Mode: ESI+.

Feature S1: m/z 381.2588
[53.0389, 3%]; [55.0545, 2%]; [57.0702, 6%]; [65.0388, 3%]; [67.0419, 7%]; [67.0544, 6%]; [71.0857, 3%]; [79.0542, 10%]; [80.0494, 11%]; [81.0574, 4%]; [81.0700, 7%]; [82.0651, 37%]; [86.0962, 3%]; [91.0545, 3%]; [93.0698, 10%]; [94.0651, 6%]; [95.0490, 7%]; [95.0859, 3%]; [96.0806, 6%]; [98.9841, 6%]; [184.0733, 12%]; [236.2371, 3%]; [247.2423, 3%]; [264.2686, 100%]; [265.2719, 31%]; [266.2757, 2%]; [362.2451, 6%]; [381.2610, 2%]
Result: The ion is C18H39NO5P+. What was isolated is the M+1 isotope of that ion. Observed at 11.4 min.

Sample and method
Organism: Homo sapiens
Instrument: Q Exactive
Clinical group: first episode psychosis
Material: plasma
Data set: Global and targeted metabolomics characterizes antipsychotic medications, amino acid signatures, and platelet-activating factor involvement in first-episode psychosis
